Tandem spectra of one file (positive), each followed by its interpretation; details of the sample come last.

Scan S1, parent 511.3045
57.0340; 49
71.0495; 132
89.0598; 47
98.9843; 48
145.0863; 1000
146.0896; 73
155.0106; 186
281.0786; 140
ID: Tentative composition C24H48O9P+. Observed at 330 s.
Assigned peaks: 57.0340: C3H5O+; 71.0495: C4H7O+; 89.0598: C4H9O2+; 98.9843: H4O4P+; 145.0863: C7H13O3+; 155.0106: C3H8O5P+; 281.0786: C10H18O7P+

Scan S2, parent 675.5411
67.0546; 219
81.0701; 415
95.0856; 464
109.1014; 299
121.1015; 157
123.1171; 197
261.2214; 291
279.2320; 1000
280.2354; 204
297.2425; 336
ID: Tentative formulas, best first: C38H75O9+ 0.87. The first would be C38H74O9 as [M+H]+. If C38H75O9+: fragment formulas: 297.2425 C18H33O3+, 279.2320 C18H31O2+, 261.2214 C18H29O+, 123.1171 C9H15+, 109.1014 C8H13+, 95.0856 C7H11+, 81.0701 C6H9+, 67.0546 C5H7+. Observed at 325 s.

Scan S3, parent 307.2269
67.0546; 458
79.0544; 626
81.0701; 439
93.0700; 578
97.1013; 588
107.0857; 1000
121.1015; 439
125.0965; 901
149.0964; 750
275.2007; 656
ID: A weak lead: FA 18:4;O methyl ester, C19H30O3, [M+H]+. Estimated probability 0.51. Observed at 327 s.
Assigned peaks: 67.0546: C5H7+; 79.0544: C6H7+; 81.0701: C6H9+; 93.0700: C7H9+; 97.1013: C7H13+; 107.0857: C8H11+; 125.0965: C8H13O+; 149.0964: C10H13O+; 275.2007: C18H27O2+ (CH4O lost)

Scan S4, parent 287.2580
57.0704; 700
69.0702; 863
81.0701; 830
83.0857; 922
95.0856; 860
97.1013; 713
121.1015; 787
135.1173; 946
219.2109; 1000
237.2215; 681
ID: By mass alone: 97.1013 C7H13+, 83.0857 C6H11+, 81.0701 C6H9+, 69.0702 C5H9+, 57.0704 C4H9+. Observed at 331 s.

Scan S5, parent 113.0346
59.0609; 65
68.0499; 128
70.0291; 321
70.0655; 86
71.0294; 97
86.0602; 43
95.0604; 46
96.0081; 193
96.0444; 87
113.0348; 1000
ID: Tentatively Uracil, O=c1cc[nH]c(=O)[nH]1 (C4H4N2O2, [M+H]+). Observed at 326 s.

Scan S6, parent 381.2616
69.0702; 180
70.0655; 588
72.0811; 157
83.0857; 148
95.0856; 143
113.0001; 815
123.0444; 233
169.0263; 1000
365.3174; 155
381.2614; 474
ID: By mass alone: 123.0444 C7H7O2+, 95.0856 C7H11+, 83.0857 C6H11+, 72.0811 C4H10N+, 70.0655 C4H8N+, 69.0702 C5H9+. Observed at 321 s.

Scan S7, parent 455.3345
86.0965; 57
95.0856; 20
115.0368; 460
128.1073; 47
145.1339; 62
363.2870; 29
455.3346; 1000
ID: Tentative formulas, best first: C22H43N6O4+ 0.23. By mass alone: 145.1339 C7H17N2O+, 128.1073 C7H14NO+, 86.0965 C5H12N+. Observed at 326 s.

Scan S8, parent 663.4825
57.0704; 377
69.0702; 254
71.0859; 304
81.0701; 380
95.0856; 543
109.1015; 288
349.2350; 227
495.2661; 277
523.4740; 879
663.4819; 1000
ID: Tentative composition C37H68NaO8+. This ion alone may not settle the call. Estimated probability 0.63. Observed at 333 s.
Assigned peaks: 57.0704: C4H9+; 69.0702: C5H9+; 71.0859: C5H11+; 81.0701: C6H9+; 95.0856: C7H11+; 109.1015: C8H13+; 349.2350: C19H34NaO4+; 523.4740: C33H63O4+; 663.4819: C37H68NaO8+ precursor

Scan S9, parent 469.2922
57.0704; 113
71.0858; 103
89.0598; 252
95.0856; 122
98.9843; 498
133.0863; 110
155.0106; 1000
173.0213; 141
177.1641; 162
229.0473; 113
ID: A weak lead: LPG O-16:1, C22H45O8P, [M+H]+. Estimated probability 0.56. Observed at 328 s.
Assigned peaks: 57.0704: C4H9+; 71.0858: C5H11+; 89.0598: C4H9O2+; 95.0856: C7H11+; 98.9843: H4O4P+; 133.0863: C6H13O3+; 155.0106: C3H8O5P+; 173.0213: C3H10O6P+; 177.1641: C13H21+; 229.0473: C6H14O7P+

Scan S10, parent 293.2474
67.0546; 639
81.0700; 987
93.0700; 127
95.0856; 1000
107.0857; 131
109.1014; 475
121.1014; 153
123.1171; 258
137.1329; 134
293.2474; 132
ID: A weak lead: FA 18:3 methyl ester, C19H32O2, [M+H]+. Estimated probability 0.84. Observed at 330 s.
Assigned peaks: 67.0546: C5H7+; 81.0700: C6H9+; 93.0700: C7H9+; 95.0856: C7H11+; 107.0857: C8H11+; 109.1014: C8H13+; 123.1171: C9H15+; 137.1329: C10H17+; 293.2474: C19H33O2+ precursor

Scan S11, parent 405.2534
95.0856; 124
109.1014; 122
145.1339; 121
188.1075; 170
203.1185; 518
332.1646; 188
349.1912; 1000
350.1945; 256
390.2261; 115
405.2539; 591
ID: Tentative formulas, best first: C18H37N4O4S+ 0.51; C26H33N2O2+ 0.48. The first would be C18H36N4O4S as [M+H]+. If C18H37N4O4S+: fragments: 349.1912 C14H29N4O4S+, 332.1646 C14H26N3O4S+, 203.1185 C12H15N2O+, 188.1075 C12H14NO+, 145.1339 C7H17N2O+, 109.1014 C8H13+, 95.0856 C7H11+. Neutral losses: C4H8 to 349.1912. Observed at 328 s.

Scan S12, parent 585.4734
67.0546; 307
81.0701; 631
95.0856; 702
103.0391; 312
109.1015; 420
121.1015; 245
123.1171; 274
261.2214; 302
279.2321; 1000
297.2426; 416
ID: Tentative composition C34H65O7+. Observed at 326 s.
Assigned peaks: 67.0546: C5H7+; 81.0701: C6H9+; 95.0856: C7H11+; 103.0391: C4H7O3+; 109.1015: C8H13+; 123.1171: C9H15+; 261.2214: C18H29O+; 279.2321: C18H31O2+; 297.2426: C18H33O3+

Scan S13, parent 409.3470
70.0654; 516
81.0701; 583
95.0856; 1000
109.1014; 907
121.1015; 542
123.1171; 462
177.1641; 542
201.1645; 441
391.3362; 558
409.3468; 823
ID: Neutral losses: H2O to 391.3362. By mass alone: 123.1171 C9H15+, 109.1014 C8H13+, 95.0856 C7H11+, 81.0701 C6H9+, 70.0654 C4H8N+. Observed at 328 s.

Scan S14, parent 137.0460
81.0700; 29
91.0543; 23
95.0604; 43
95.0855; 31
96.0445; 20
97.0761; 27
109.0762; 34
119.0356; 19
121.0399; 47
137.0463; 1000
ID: Tentative composition C5H5N4O+. Observed at 329 s.

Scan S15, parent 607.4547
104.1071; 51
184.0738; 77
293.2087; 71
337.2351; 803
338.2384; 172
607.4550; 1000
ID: Tentative composition C34H64NaO7+. Observed at 326 s.
Assigned peaks: 293.2087: C16H30NaO3+; 337.2351: C18H34NaO4+; 607.4550: C34H64NaO7+ precursor

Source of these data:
Sample origin: Mus musculus
MS platform: Q-Exactive
Study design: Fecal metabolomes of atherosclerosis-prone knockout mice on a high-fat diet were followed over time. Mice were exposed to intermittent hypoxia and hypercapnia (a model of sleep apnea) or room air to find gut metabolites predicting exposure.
Sample: material: feces
Data set: assorted dataset
Tags: hypoxia atherosclerosis sleep apnea
